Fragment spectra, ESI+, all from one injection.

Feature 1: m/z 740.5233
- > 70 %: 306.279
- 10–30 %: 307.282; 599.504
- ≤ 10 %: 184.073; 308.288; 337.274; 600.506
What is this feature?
C41H75NO8P+; most likely C41H74NO8P as [M+H]+. No structure assigned. Likely class: Glycerophospholipids. RT = 556 s.
Fragment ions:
  m/z 599.504 C39H67O4+
  m/z 337.274 C21H37O3+
  m/z 306.279 C20H36NO+
Possible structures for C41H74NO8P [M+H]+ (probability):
  LNAPE 18:2/N-18:2, CCCCCC=CCC=CCCCCCCCC(=O)NCCOP(=O)(O)OCC(O)COC(=O)CCCCCCCC=CCC=CCCCCC, p=30%
  not listed, p=70%

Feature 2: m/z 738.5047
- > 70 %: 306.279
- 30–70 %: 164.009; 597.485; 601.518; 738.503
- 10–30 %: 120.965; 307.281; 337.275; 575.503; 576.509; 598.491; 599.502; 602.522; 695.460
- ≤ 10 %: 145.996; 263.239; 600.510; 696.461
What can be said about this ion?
C39H74NNaO8P+; most likely C39H74NO8P as [M+Na]+. No structure assigned. Likely class: Glycerophospholipids. RT = 565 s.
Fragment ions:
  m/z 738.503 C39H74NNaO8P+ precursor
  m/z 695.460 C37H69NaO8P+ (C2H5N lost)
  m/z 601.518 C37H70NaO4+
  m/z 599.502 C37H68NaO4+
  m/z 597.485 C37H66NaO4+
  m/z 337.275 C21H37O3+
  m/z 306.279 C20H36NO+
  m/z 164.009 C2H8NNaO4P+

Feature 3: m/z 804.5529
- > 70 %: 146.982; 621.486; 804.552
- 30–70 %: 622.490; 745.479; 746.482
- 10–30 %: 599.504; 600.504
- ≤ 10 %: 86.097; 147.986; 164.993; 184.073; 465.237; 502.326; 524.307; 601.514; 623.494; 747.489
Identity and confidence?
C44H80NNaO8P+; most likely C44H80NO8P as [M+Na]+. No structure assigned. Likely class: Glycerophospholipids. RT = 566 s.
Fragment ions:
  m/z 804.552 C44H80NNaO8P+ precursor
  m/z 745.479 C41H71NaO8P+ (C3H9N lost)
  m/z 502.326 C24H50NNaO6P+
  m/z 465.237 C23H39NaO6P+
  m/z 164.993 C2H7NaO5P+
  m/z 146.982 C2H5NaO4P+
  m/z 86.097 C5H12N+

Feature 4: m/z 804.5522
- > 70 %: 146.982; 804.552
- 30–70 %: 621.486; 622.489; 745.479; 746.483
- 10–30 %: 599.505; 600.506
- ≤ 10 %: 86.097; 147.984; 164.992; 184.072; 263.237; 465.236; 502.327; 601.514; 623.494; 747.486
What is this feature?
C44H80NNaO8P+; most likely C44H80NO8P as [M+Na]+. No structure assigned. Likely class: Glycerophospholipids. RT = 567 s.
Fragment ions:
  m/z 804.552 C44H80NNaO8P+ precursor
  m/z 745.479 C41H71NaO8P+ (C3H9N lost)
  m/z 601.514 C37H70NaO4+
  m/z 599.505 C39H67O4+
  m/z 465.236 C23H39NaO6P+
  m/z 263.237 C18H31O+
  m/z 164.992 C2H7NaO5P+
  m/z 146.982 C2H5NaO4P+
  m/z 86.097 C5H12N+

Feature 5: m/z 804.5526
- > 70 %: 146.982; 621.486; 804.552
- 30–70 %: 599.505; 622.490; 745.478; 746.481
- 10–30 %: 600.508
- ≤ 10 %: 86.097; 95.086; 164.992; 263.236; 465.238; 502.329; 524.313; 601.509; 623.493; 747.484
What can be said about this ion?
C44H80NNaO8P+; most likely C44H80NO8P as [M+Na]+. No structure assigned. Likely class: Glycerophospholipids. RT = 572 s.
Fragment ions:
  m/z 804.552 C44H80NNaO8P+ precursor
  m/z 745.478 C41H71NaO8P+ (C3H9N lost)
  m/z 599.505 C39H67O4+
  m/z 465.238 C23H39NaO6P+
  m/z 263.236 C18H31O+
  m/z 164.992 C2H7NaO5P+
  m/z 146.982 C2H5NaO4P+
  m/z 86.097 C5H12N+

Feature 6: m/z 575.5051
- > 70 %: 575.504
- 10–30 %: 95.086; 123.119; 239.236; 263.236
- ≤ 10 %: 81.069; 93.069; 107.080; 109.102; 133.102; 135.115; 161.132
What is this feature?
Ion formula probably C37H67O4+. RT = 593 s.
Fragment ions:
  m/z 575.504 C37H67O4+ precursor
  m/z 263.236 C18H31O+
  m/z 239.236 C16H31O+
  m/z 161.132 C12H17+
  m/z 133.102 C10H13+
  m/z 109.102 C8H13+
  m/z 95.086 C7H11+
  m/z 93.069 C7H9+
  m/z 81.069 C6H9+

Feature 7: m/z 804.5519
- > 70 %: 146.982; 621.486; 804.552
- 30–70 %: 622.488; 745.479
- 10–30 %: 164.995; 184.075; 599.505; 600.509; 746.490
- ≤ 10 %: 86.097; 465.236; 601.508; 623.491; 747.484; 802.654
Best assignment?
A weak lead: PC 36:4, C44H80NO8P, [M+Na]+. RT = 605 s.
Fragment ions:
  m/z 804.552 C44H80NNaO8P+ precursor
  m/z 745.479 C41H71NaO8P+ (C3H9N lost)
  m/z 599.505 C39H67O4+
  m/z 146.982 C2H5NaO4P+
  m/z 86.097 C5H12N+

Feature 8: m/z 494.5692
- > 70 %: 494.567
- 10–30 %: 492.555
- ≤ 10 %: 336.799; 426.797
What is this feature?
Likely inorganic or metal-containing ion. RT = 714 s

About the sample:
Source given for the study: food metagenome
Acquired on: maXis
Study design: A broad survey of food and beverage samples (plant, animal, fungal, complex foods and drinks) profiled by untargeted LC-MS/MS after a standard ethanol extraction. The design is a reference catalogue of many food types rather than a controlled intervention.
Sample: method: C18 reverse phase UHPLC, ESI positive, Bruker maXis impact HD; setting: solid material, frozen; food category: food_source_plant; extract: ethanol-water (19:1); material: Sorbet_fruit_noncitrus_flavor
Title: GFOP - Food - Beverage - Data set 1
Keywords: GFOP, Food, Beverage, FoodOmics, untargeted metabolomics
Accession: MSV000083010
